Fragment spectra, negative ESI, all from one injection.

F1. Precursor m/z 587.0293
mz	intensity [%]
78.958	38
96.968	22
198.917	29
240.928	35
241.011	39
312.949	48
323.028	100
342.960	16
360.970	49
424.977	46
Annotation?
[M+Na-2H]- of C15H24N2O17P2; probably Uridine diphosphate glucose, O=c1nc(O)ccn1C1OC(COP(=O)(O)OP(=O)(O)OC2OC(CO)C(O)C(O)C2O)C(O)C1O or a near isomer. Likely class: Pyrimidine nucleotides. This ion alone may not settle the call. It comes off at 650 s. CE 30.
Annotated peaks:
- 78.958: O3P-
- 96.968: H2O4P-

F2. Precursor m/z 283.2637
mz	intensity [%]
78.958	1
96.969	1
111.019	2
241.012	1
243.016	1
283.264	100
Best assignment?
Ion formula C18H35O2-; adduct and structure open. It comes off at 651 s. CE 30.

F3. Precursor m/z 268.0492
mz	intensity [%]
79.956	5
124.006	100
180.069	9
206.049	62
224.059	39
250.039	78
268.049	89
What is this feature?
Likely O=C(O)CCCC(NCCS(=O)(=O)O)C(=O)O (C8H15NO7S, [M-H]-). It comes off at 651 s. CE 30.
Chance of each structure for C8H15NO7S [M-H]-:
- O=C(O)CCCC(NCCS(=O)(=O)O)C(=O)O, p=84%
- other, p=16%
Annotated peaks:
- 124.006: C2H6NO3S- taurine
- 180.069: C6H14NO3S- (loss of C2O4)
- 206.049: C7H12NO4S- (loss of CH2O3)
- 224.059: C7H14NO5S- (loss of CO2)
- 250.039: C8H12NO6S- (loss of H2O)
- 268.049: C8H14NO7S- precursor

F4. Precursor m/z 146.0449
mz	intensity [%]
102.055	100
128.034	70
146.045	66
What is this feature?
Likely glutamic acid, NC(CCC(=O)O)C(=O)O (C5H9NO4, [M-H]-). A better scan would help confirm this. It comes off at 652 s. CE 30.
Chance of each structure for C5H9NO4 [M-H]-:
- glutamic acid, NC(CCC(=O)O)C(=O)O, p=87%
- other, p=13%
Annotated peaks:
- 102.055: C4H8NO2- (loss of CO2)
- 128.034: C5H6NO3- (loss of H2O)
- 146.045: C5H8NO4- precursor

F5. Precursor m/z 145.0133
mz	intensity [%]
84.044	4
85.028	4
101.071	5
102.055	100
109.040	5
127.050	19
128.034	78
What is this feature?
Unknown. The spectrum may be mixed. It comes off at 655 s. CE 30.

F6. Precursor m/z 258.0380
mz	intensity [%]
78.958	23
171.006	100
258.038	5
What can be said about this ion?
Tentatively glycero-3-phosphoserine, NC(COP(=O)(O)OCC(O)CO)C(=O)O (C6H14NO8P, [M-H]-). It comes off at 655 s. CE 30.
Chance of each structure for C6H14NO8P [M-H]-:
- glycero-3-phosphoserine, NC(COP(=O)(O)OCC(O)CO)C(=O)O, p=63%
- NC(COP(=O)(O)OC(CO)CO)C(=O)O, p=5%
- other, p=32%
Annotated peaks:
- 78.958: O3P-
- 171.006: C3H8O6P- (loss of C3H5NO2)
- 258.038: C6H13NO8P- precursor

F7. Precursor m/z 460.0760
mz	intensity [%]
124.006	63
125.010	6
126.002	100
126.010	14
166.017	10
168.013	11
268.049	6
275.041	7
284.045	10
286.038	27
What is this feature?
Tentative formulas, best first: C13H23N3O11PS- (score 0.15, explains 100%). It comes off at 655 s. CE 30.

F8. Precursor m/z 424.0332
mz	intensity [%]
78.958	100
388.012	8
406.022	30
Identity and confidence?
Likely formula C11H16N5O9PS ([M-H]-, ion C11H15N5O9PS-). It comes off at 658 s. CE 30.
Chance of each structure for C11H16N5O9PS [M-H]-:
- Nc1ncnc2c1ncn2C1OC(COP(=O)(O)CS(=O)(=O)O)C(O)C1O, p=21%
- Nc1ncnc2c1ncn2C1OC(COS(=O)(=O)CP(=O)(O)O)C(O)C1O (in silico), p=3%
- other, p=76%
Annotated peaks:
- 78.958: O3P-
- 388.012: C11H11N5O7PS- (loss of 2 H2O)
- 406.022: C11H13N5O8PS- (loss of H2O)

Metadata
Sample origin: Mus musculus
MS platform: Thermo Q Exactive HF-X Orbitrap
Run details: method: HILIC negative mode; treatment: fed (control); material: Liver; extract: acetonitrile/methanol/water 4/4/2; genotype: wild type
Dataset: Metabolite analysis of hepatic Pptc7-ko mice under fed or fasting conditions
